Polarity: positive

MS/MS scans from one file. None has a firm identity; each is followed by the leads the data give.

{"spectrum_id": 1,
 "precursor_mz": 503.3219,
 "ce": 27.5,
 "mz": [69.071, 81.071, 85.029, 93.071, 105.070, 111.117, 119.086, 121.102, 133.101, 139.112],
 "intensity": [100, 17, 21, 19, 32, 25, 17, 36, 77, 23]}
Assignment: Tentative composition C26H47O9+. Estimated probability 0.76.
Fragment ions: 69.071 = C5H9+; 81.071 = C6H9+; 85.029 = C4H5O2+; 93.071 = C7H9+; 105.070 = C8H9+; 111.117 = C8H15+; 119.086 = C9H11+; 121.102 = C9H13+; 133.101 = C10H13+; 139.112 = C9H15O+

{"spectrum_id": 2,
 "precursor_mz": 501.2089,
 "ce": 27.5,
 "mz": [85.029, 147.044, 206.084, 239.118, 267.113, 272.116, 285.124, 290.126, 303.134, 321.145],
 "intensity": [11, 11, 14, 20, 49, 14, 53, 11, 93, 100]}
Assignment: Precursor loses C6H12O6 to 321.145. Formula: undetermined. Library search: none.

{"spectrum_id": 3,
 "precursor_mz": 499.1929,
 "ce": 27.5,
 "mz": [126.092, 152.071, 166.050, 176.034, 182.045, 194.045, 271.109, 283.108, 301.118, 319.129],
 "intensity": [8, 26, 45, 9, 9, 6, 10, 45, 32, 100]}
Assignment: Ion C22H31N2O11+, likely [M+H]+ of C22H30N2O11; structure open. Estimated probability 0.84.
Fragment ions: 126.092 = C7H12NO+; 152.071 = C8H10NO2+; 166.050 = C8H8NO3+; 176.034 = C9H6NO3+; 182.045 = C8H8NO4+; 194.045 = C9H8NO4+; 271.109 = C15H15N2O3+; 301.118 = C16H17N2O4+ (C6H14O7 lost); 319.129 = C16H19N2O5+ (C6H12O6 lost)

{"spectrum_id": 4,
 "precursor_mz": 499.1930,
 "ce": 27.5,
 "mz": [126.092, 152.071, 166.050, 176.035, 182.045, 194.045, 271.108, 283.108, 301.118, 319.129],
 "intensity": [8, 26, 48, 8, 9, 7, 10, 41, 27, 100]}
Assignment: Ion C22H31N2O11+, likely [M+H]+ of C22H30N2O11; structure open. Estimated probability 0.84.
Fragment ions: 126.092 = C7H12NO+; 152.071 = C8H10NO2+; 166.050 = C8H8NO3+; 176.035 = C9H6NO3+; 182.045 = C8H8NO4+; 194.045 = C9H8NO4+; 271.108 = C15H15N2O3+; 301.118 = C16H17N2O4+ (C6H14O7 lost); 319.129 = C16H19N2O5+ (C6H12O6 lost)

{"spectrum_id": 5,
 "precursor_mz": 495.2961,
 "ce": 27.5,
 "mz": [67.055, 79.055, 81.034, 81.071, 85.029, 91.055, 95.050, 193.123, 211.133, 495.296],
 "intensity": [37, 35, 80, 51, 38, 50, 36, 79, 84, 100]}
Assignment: Tentative composition C27H43O8+. Estimated probability 0.83.
Fragment ions: 67.055 = C5H7+; 79.055 = C6H7+; 81.034 = C5H5O+; 81.071 = C6H9+; 85.029 = C4H5O2+; 91.055 = C7H7+; 95.050 = C6H7O+; 193.123 = C12H17O2+; 211.133 = C12H19O3+; 495.296 = C27H43O8+ (precursor)

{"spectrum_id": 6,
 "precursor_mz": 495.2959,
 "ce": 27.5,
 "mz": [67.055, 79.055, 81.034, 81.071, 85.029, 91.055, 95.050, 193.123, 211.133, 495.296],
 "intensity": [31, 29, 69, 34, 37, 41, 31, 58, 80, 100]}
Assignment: Tentative composition C27H43O8+. Estimated probability 0.83.
Fragment ions: 67.055 = C5H7+; 79.055 = C6H7+; 81.034 = C5H5O+; 81.071 = C6H9+; 85.029 = C4H5O2+; 91.055 = C7H7+; 95.050 = C6H7O+; 193.123 = C12H17O2+; 211.133 = C12H19O3+; 495.296 = C27H43O8+ (precursor)

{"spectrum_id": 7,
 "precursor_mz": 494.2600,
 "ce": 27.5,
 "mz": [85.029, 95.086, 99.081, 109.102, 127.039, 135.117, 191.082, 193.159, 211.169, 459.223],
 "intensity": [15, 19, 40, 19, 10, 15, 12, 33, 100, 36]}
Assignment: Ion C22H40NO11+, likely [M+NH4]+ of C22H36O11; structure open. Estimated probability 0.84.
Fragment ions: 85.029 = C4H5O2+; 95.086 = C7H11+; 99.081 = C6H11O+; 109.102 = C8H13+; 127.039 = C6H7O3+; 135.117 = C10H15+; 193.159 = C13H21O+; 211.169 = C13H23O2+; 459.223 = C22H35O10+ (H2O + NH3 lost)

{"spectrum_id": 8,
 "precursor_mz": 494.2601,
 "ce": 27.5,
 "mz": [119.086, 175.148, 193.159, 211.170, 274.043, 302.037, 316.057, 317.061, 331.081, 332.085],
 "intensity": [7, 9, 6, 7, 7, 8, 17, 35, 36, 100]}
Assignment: Fragments with one fitting formula: 119.086 C9H11+. Formula: undetermined. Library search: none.

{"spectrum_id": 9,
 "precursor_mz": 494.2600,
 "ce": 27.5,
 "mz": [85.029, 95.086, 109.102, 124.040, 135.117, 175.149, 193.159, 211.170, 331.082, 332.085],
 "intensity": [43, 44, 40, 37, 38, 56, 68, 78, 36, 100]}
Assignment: The ion is C22H40NO11+. Estimated probability 0.97.
Fragment ions: 85.029 = C4H5O2+; 95.086 = C7H11+; 109.102 = C8H13+; 135.117 = C10H15+; 175.149 = C13H19+; 193.159 = C13H21O+; 211.170 = C13H23O2+

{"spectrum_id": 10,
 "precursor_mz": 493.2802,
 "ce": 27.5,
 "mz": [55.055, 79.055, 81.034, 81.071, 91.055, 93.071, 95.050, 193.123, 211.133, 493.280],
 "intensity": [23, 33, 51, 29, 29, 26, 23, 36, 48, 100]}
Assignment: Tentative composition C27H41O8+. Estimated probability 0.81.
Fragment ions: 55.055 = C4H7+; 79.055 = C6H7+; 81.034 = C5H5O+; 81.071 = C6H9+; 91.055 = C7H7+; 93.071 = C7H9+; 95.050 = C6H7O+; 193.123 = C12H17O2+; 211.133 = C12H19O3+; 493.280 = C27H41O8+ (precursor)

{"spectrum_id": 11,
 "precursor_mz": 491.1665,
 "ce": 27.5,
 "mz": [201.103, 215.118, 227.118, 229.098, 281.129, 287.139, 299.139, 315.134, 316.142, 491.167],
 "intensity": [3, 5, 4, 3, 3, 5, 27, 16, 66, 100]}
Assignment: Likely metal adduct ion. Estimated probability 0.52.

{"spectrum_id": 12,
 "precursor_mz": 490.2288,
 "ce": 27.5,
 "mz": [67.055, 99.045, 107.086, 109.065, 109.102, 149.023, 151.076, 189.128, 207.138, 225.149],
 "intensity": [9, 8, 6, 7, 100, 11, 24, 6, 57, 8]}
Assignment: Ion C22H36NO11+, likely [M+NH4]+ of C22H32O11; structure open. Estimated probability 0.77.
Fragment ions: 67.055 = C5H7+; 99.045 = C5H7O2+; 107.086 = C8H11+; 109.065 = C7H9O+; 109.102 = C8H13+; 149.023 = C8H5O3+; 151.076 = C9H11O2+; 189.128 = C13H17O+; 207.138 = C13H19O2+; 225.149 = C13H21O3+

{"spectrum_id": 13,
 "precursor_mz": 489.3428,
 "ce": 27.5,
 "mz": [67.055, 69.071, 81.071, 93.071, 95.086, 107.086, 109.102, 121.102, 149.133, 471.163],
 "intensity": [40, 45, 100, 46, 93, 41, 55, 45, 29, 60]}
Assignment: Ion C26H49O8+, likely [M+H]+ of C26H48O8; structure open. Estimated probability 0.76.
Fragment ions: 67.055 = C5H7+; 69.071 = C5H9+; 81.071 = C6H9+; 93.071 = C7H9+; 95.086 = C7H11+; 107.086 = C8H11+; 109.102 = C8H13+; 121.102 = C9H13+; 149.133 = C11H17+

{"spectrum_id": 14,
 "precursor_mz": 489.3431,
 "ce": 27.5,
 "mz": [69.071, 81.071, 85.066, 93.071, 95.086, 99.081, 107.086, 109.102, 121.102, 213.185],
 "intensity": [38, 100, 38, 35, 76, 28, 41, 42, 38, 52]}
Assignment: Ion C26H49O8+, likely [M+H]+ of C26H48O8; structure open. Estimated probability 0.75.
Fragment ions: 69.071 = C5H9+; 81.071 = C6H9+; 85.066 = C5H9O+; 93.071 = C7H9+; 95.086 = C7H11+; 99.081 = C6H11O+; 107.086 = C8H11+; 109.102 = C8H13+; 121.102 = C9H13+; 213.185 = C13H25O2+

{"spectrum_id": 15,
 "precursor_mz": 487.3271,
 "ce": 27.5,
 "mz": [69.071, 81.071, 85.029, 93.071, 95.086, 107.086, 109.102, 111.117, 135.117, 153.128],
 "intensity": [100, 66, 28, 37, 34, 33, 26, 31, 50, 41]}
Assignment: Tentative composition C26H47O8+. Estimated probability 0.63.
Fragment ions: 69.071 = C5H9+; 81.071 = C6H9+; 85.029 = C4H5O2+; 93.071 = C7H9+; 95.086 = C7H11+; 107.086 = C8H11+; 109.102 = C8H13+; 111.117 = C8H15+; 135.117 = C10H15+; 153.128 = C10H17O+

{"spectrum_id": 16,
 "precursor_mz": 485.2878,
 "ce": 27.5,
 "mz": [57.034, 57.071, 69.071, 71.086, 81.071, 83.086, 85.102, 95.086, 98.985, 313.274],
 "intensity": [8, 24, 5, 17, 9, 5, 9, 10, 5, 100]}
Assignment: Tentatively the lipid LPG 16:0 (C22H45O9P, [M+H]+). Estimated probability 0.67.
Fragment ions: 57.034 = C3H5O+; 57.071 = C4H9+; 69.071 = C5H9+; 71.086 = C5H11+; 81.071 = C6H9+; 83.086 = C6H11+; 85.102 = C6H13+; 95.086 = C7H11+; 98.985 = H4O4P+; 313.274 = C19H37O3+ (C3H9O6P lost)

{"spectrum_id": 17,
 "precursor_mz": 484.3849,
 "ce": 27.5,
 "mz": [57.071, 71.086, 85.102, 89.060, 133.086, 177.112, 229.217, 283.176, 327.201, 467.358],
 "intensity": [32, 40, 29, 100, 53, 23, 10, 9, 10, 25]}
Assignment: [M+NH4]+ of C24H50O8; a weak lead is CCCCCCCCCCOCCOCCOCCOCCOCCOCCOCCO or something close to it. Likely class: Organooxygen compounds. Estimated probability 0.68.
Possible structures for C24H50O8 [M+NH4]+ (probability): CCCCCCCCCCOCCOCCOCCOCCOCCOCCOCCO 68%; none of these 32%
Fragment ions: 57.071 = C4H9+; 71.086 = C5H11+; 85.102 = C6H13+; 89.060 = C4H9O2+; 133.086 = C6H13O3+; 177.112 = C8H17O4+; 229.217 = C14H29O2+; 283.176 = C12H27O7+; 327.201 = C14H31O8+ (C10H23N lost); 467.358 = C24H51O8+ (NH3 lost)

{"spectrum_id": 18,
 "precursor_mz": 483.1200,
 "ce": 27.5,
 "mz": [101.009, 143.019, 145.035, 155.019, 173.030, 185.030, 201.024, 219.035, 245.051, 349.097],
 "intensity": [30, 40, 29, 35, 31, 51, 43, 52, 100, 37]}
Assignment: Tentative formulas, best first: C22H24N2NaO7S+ 0.18. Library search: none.

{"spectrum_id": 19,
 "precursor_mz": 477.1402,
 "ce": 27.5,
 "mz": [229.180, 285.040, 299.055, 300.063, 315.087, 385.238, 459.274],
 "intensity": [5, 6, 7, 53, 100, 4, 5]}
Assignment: Likely cirsimarin, COc1cc2oc(-c3ccc(OC4OC(CO)C(O)C(O)C4O)cc3)cc(=O)c2c(O)c1OC or a close isomer (C23H24O11, [M+H]+). Likely class: Flavonoids. Estimated probability 0.74.
Fragment ions: 285.040 = C15H9O6+ (C8H16O5 lost); 299.055 = C16H11O6+ (C7H14O5 lost); 300.063 = C16H12O6+•; 315.087 = C17H15O6+ (C6H10O5 lost)

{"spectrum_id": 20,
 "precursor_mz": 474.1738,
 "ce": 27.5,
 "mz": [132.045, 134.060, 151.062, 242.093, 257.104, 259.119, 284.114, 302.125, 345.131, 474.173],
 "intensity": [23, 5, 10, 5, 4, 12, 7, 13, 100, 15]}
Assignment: Likely Folinic acid, Nc1nc(=O)c2c([nH]1)NCC(CNc1ccc(C(=O)NC(CCC(=O)O)C(=O)O)cc1)N2C=O (C20H23N7O7, [M+H]+). Estimated probability 0.71.
Possible structures for C20H23N7O7 [M+H]+ (probability): Folinic acid, Nc1nc(=O)c2c([nH]1)NCC(CNc1ccc(C(=O)NC(CCC(=O)O)C(=O)O)cc1)N2C=O 71%; none of these 29%
Fragment ions: 132.045 = C8H6NO+; 134.060 = C8H8NO+; 151.062 = C6H7N4O+; 242.093 = C13H12N3O2+; 257.104 = C13H13N4O2+; 259.119 = C13H15N4O2+; 345.131 = C15H17N6O4+ (C5H7NO3 lost); 474.173 = C20H24N7O7+ (precursor)

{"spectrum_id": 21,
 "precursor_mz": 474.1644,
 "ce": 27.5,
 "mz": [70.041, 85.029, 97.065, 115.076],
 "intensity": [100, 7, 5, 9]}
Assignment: Tentative composition C20H29ClN3O8+. Estimated probability 0.63.
Possible structures for C20H28ClN3O8 [M+H]+ (probability): CC(C)(CO)C(OC1OC(CO)C(O)C(O)C1O)C(Oc1ccc(Cl)cc1)n1cncn1 (in silico) 14%; CC(C)(COC1OC(CO)C(O)C(O)C1O)C(O)C(Oc1ccc(Cl)cc1)n1cncn1 7%; none of these 79%
Fragment ions: 85.029 = C4H5O2+; 97.065 = C6H9O+; 115.076 = C6H11O2+

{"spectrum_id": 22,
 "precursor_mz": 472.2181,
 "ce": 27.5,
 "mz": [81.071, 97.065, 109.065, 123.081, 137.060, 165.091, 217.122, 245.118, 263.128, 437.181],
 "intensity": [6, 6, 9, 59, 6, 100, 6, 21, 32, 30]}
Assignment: Precursor loses H2O + NH3 to 437.181. Tentative formulas, best first: C22H34NO10+ 0.86. If right, neutral C22H30O10, [M+NH4]+. If C22H34NO10+: peaks explained: 437.181 C22H29O9+, 263.128 C15H19O4+, 245.118 C15H17O3+, 217.122 C14H17O2+, 165.091 C10H13O2+, 137.060 C8H9O2+, 123.081 C8H11O+, 109.065 C7H9O+, 97.065 C6H9O+, 81.071 C6H9+. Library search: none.

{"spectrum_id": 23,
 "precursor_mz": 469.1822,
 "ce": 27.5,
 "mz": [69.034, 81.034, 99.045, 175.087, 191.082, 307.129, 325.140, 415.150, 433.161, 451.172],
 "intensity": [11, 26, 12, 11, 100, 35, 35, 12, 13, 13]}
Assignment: Tentative composition C21H29N2O10+. Estimated probability 0.85.
Fragment ions: 69.034 = C4H5O+; 81.034 = C5H5O+; 99.045 = C5H7O2+; 175.087 = C10H11N2O+; 191.082 = C10H11N2O2+; 307.129 = C15H19N2O5+ (C6H10O5 lost); 325.140 = C15H21N2O6+ (C6H8O4 lost); 415.150 = C21H23N2O7+ (3 H2O lost); 433.161 = C21H25N2O8+ (2 H2O lost); 451.172 = C21H27N2O9+ (H2O lost)

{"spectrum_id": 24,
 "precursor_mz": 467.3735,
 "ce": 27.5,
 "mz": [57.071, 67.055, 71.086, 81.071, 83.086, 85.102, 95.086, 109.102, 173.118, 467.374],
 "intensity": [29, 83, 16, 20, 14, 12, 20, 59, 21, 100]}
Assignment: Tentative composition C28H51O5+. Estimated probability 0.81.
Fragment ions: 57.071 = C4H9+; 67.055 = C5H7+; 71.086 = C5H11+; 81.071 = C6H9+; 83.086 = C6H11+; 85.102 = C6H13+; 95.086 = C7H11+; 109.102 = C8H13+; 173.118 = C9H17O3+; 467.374 = C28H51O5+ (precursor)

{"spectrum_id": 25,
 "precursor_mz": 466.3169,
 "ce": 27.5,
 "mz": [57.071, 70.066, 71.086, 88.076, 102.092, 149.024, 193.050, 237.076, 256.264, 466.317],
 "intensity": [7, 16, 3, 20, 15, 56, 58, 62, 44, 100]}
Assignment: Tentative formulas, best first: C26H44NO6+ 0.87. If C26H44NO6+: assigned ions: 256.264 C16H34NO+, 237.076 C12H13O5+, 193.050 C10H9O4+, 149.024 C8H5O3+, 102.092 C5H12NO+, 88.076 C4H10NO+, 71.086 C5H11+, 70.066 C4H8N+, 57.071 C4H9+. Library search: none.

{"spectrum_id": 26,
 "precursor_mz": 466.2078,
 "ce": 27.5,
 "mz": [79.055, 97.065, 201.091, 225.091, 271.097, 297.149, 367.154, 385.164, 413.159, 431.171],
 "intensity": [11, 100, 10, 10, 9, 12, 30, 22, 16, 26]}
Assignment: Tentative composition C23H32NO9+. Estimated probability 0.83.
Fragment ions: 79.055 = C6H7+; 97.065 = C6H9O+; 201.091 = C13H13O2+; 225.091 = C15H13O2+; 271.097 = C16H15O4+ (C7H17NO5 lost); 297.149 = C19H21O3+ (C4H11NO6 lost); 367.154 = C22H23O5+ (CH9NO4 lost); 385.164 = C22H25O6+ (CH7NO3 lost); 413.159 = C23H25O7+ (2 H2O + NH3 lost); 431.171 = C23H27O8+ (H2O + NH3 lost)

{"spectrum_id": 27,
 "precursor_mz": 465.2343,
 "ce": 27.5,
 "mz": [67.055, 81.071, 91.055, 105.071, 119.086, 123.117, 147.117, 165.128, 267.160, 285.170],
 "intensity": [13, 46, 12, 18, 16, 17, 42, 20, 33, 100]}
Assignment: Ion C21H37O11+, likely [M+H]+ of C21H36O11; structure open. Estimated probability 0.90.
Fragment ions: 67.055 = C5H7+; 81.071 = C6H9+; 91.055 = C7H7+; 105.071 = C8H9+; 119.086 = C9H11+; 123.117 = C9H15+; 147.117 = C11H15+; 165.128 = C11H17O+; 267.160 = C15H23O4+ (C6H14O7 lost); 285.170 = C15H25O5+ (C6H12O6 lost)

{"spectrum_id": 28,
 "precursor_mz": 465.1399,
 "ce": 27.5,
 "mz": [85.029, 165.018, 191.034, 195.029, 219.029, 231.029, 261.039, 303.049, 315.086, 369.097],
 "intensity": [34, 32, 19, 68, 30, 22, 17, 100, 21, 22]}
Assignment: [M+H]+ of C22H24O11; a weak lead is COc1cc2c(c(O)c1C1OC(CO)C(O)C(O)C1O)C(=O)CC(c1ccc(O)c(O)c1)O2 or something close to it. Likely class: Flavonoids. Estimated probability 0.52.
Fragment ions: 85.029 = C4H5O2+; 165.018 = C8H5O4+; 191.034 = C10H7O4+; 195.029 = C9H7O5+; 219.029 = C11H7O5+; 231.029 = C12H7O5+; 261.039 = C13H9O6+; 303.049 = C15H11O7+ (C7H14O4 lost); 315.086 = C17H15O6+ (C5H10O5 lost); 369.097 = C20H17O7+ (C2H8O4 lost)

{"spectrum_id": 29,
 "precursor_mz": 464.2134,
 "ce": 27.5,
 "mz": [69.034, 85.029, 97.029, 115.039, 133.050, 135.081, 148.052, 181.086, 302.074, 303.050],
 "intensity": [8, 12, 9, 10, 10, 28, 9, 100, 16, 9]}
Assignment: Likely COc1ccc(CCOC2OC(COC3OCC(O)C(O)C3O)C(O)C(O)C2O)cc1 or a close isomer (C20H30O11, [M+NH4]+). Estimated probability 0.72.
Fragment ions: 69.034 = C4H5O+; 85.029 = C4H5O2+; 97.029 = C5H5O2+; 115.039 = C5H7O3+; 133.050 = C5H9O4+; 135.081 = C9H11O+; 181.086 = C10H13O3+

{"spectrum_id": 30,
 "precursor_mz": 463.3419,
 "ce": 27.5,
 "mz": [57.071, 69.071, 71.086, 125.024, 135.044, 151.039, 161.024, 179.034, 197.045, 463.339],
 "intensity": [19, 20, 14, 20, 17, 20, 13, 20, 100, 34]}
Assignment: Tentative composition C28H47O5+. Estimated probability 0.85.
Possible structures for C28H46O5 [M+H]+ (probability): COC1=C(OC)C(=O)C(CC=C(C)CCCC(C)CCCC(C)CCCC(C)C)=C(O)C1=O 10%; none of these 90%
Fragment ions: 57.071 = C4H9+; 69.071 = C5H9+; 71.086 = C5H11+; 125.024 = C6H5O3+; 135.044 = C8H7O2+; 151.039 = C8H7O3+; 161.024 = C9H5O3+; 179.034 = C9H7O4+; 197.045 = C9H9O5+; 463.339 = C28H47O5+ (precursor)

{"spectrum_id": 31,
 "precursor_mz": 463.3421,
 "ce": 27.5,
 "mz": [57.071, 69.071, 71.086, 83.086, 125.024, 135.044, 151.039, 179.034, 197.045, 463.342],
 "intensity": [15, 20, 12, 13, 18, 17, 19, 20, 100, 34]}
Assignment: Tentative composition C28H47O5+. Estimated probability 0.85.
Possible structures for C28H46O5 [M+H]+ (probability): COC1=C(OC)C(=O)C(CC=C(C)CCCC(C)CCCC(C)CCCC(C)C)=C(O)C1=O 10%; none of these 90%
Fragment ions: 57.071 = C4H9+; 69.071 = C5H9+; 71.086 = C5H11+; 83.086 = C6H11+; 125.024 = C6H5O3+; 135.044 = C8H7O2+; 151.039 = C8H7O3+; 179.034 = C9H7O4+; 197.045 = C9H9O5+; 463.342 = C28H47O5+ (precursor)

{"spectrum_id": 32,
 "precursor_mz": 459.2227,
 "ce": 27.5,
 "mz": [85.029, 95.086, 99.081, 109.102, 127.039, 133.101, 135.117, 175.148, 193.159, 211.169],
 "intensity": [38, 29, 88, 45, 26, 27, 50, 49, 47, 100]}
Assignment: [M+H]+ of C22H34O10; a weak lead is CC1=CC(=O)CC(C)(C)C1CCC(C)OC1OC(COC(=O)CC(=O)O)C(O)C(O)C1O or something close to it. Likely class: Fatty Acyls. Estimated probability 0.65.
Possible structures for C22H34O10 [M+H]+ (probability): CC1=CC(=O)CC(C)(C)C1CCC(C)OC1OC(COC(=O)CC(=O)O)C(O)C(O)C1O 65%; none of these 35%
Fragment ions: 85.029 = C4H5O2+; 95.086 = C7H11+; 99.081 = C6H11O+; 109.102 = C8H13+; 127.039 = C6H7O3+; 133.101 = C10H13+; 135.117 = C10H15+; 175.148 = C13H19+; 193.159 = C13H21O+; 211.169 = C13H23O2+

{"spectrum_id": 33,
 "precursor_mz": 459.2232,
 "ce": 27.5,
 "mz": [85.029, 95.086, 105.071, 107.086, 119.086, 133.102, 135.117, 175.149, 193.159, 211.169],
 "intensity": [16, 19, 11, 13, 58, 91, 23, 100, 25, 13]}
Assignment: Ion C22H35O10+, likely [M+H]+ of C22H34O10; structure open. Estimated probability 0.81.
Fragment ions: 85.029 = C4H5O2+; 95.086 = C7H11+; 105.071 = C8H9+; 107.086 = C8H11+; 119.086 = C9H11+; 133.102 = C10H13+; 135.117 = C10H15+; 175.149 = C13H19+; 193.159 = C13H21O+; 211.169 = C13H23O2+

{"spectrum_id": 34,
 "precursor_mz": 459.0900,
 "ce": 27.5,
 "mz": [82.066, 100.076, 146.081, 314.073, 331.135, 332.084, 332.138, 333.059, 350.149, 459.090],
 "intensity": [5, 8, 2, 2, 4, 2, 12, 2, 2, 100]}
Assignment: Fragments with one fitting formula: 146.081 C6H12NO3+, 100.076 C5H10NO+, 82.066 C5H8N+. Formula: undetermined. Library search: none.
